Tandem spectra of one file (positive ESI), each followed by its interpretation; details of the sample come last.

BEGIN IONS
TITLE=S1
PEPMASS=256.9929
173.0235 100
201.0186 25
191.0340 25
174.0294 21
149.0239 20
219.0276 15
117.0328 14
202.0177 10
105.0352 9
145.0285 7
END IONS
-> Reads as metal adduct ion. Estimated probability 0.56. Retention time: 3.8 min.

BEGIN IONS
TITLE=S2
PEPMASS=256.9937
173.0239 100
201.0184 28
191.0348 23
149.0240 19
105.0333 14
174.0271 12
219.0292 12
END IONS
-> Reads as metal adduct ion. Estimated probability 0.56. Retention time: 4.0 min.

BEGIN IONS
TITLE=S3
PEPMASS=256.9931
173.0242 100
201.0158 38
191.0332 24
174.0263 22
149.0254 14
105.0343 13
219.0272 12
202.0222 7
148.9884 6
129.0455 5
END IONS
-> Reads as metal adduct ion. Estimated probability 0.56. Retention time: 4.0 min.

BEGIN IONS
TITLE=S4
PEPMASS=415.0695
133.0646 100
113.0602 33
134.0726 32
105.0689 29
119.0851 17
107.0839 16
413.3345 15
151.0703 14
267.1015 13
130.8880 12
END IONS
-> Ion formula probably C23H21Cl2OS+. A better scan would help confirm this. Estimated probability 0.69. Retention time: 5.6 min.
Ranked candidates for C23H20Cl2OS [M+H]+: 0.25 Cc1ccc(C(=O)CC(Sc2ccc(Cl)cc2)c2ccc(Cl)cc2)cc1C; 0.75 none of these
Fragment ions: 105.0689 = C8H9+; 119.0851 = C9H11+; 133.0646 = C9H9O+

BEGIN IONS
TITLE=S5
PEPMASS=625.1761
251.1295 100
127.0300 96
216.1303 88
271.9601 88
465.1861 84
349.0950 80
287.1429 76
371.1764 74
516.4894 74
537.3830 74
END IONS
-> Ion formula probably C28H33O16+. A better scan would help confirm this. Much of the strong signal is not assigned to this ion. Retention time: 6.0 min.

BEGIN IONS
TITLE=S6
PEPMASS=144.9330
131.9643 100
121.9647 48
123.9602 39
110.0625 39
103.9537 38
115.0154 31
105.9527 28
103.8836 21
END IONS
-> Reads as inorganic or metal-containing ion. Estimated probability 0.80. Retention time: 7.9 min.

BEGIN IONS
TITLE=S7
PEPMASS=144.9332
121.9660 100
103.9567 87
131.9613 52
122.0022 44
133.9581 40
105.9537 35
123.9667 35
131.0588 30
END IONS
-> Reads as inorganic or metal-containing ion. Estimated probability 0.80. Retention time: 8.2 min.

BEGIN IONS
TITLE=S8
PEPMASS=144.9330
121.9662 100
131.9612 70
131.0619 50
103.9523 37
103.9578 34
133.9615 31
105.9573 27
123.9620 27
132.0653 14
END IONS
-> Reads as inorganic or metal-containing ion. Estimated probability 0.80. Retention time: 8.2 min.

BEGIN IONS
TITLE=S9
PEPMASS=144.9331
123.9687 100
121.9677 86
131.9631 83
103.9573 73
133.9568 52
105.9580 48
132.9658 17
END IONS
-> Reads as inorganic or metal-containing ion. Estimated probability 0.80. Retention time: 8.5 min.

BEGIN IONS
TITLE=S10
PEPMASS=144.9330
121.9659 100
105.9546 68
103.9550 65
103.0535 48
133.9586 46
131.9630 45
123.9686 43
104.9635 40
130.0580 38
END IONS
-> Reads as inorganic or metal-containing ion. Estimated probability 0.80. Retention time: 8.5 min.

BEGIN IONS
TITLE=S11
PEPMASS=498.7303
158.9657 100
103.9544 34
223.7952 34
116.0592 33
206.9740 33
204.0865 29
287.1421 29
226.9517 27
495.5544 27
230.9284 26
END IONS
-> Reads as inorganic or metal-containing ion. Estimated probability 0.65. Retention time: 9.1 min.

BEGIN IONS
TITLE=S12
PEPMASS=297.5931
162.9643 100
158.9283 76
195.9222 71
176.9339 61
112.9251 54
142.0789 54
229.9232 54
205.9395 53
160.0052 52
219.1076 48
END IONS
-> Reads as inorganic or metal-containing ion. Estimated probability 0.65. Retention time: 9.5 min.

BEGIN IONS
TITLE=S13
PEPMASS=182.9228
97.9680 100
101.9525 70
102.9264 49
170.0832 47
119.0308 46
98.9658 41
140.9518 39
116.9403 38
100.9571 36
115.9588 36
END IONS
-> Reads as inorganic or metal-containing ion. Estimated probability 0.65. Retention time: 9.5 min.

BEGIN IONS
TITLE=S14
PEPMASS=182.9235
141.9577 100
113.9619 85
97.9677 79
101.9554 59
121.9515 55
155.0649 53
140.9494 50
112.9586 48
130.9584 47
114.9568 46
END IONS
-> Reads as inorganic or metal-containing ion. Estimated probability 0.65. Retention time: 9.6 min.

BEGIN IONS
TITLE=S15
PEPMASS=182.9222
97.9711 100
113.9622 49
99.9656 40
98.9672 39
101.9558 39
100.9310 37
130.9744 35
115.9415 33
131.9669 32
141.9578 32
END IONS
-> Reads as inorganic or metal-containing ion. Estimated probability 0.65. Retention time: 9.6 min.

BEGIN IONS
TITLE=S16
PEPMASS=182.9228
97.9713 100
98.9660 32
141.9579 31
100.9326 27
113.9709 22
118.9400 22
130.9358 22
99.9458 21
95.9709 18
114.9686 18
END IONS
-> Reads as inorganic or metal-containing ion. Estimated probability 0.65. Retention time: 9.6 min.

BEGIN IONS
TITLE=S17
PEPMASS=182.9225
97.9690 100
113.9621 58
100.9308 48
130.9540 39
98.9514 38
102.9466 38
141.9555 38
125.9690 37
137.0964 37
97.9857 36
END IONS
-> Reads as inorganic or metal-containing ion. Estimated probability 0.65. Retention time: 9.7 min.

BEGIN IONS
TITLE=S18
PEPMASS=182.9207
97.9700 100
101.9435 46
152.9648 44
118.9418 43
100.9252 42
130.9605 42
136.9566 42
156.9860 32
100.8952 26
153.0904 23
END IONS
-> Reads as inorganic or metal-containing ion. Estimated probability 0.65. Retention time: 9.9 min.

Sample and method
MS platform: maXis
Preparation in this study: Compounds diluted from 10 mM DMSO stock into methanol to 10 µM; Kinetex C18 column, 7 min water-acetonitrile gradient with 0.1% formic acid, Bruker maXis qTOF, positive ESI, data-dependent MS/MS.
Sample: method: Bruker maXis qTOF, C18, positive ESI, data-dependent MS/MS; extract: methanol; run type: standard; material: ELEGANTISSINE
Project: Pretwick Phytochemical Library (NIH)
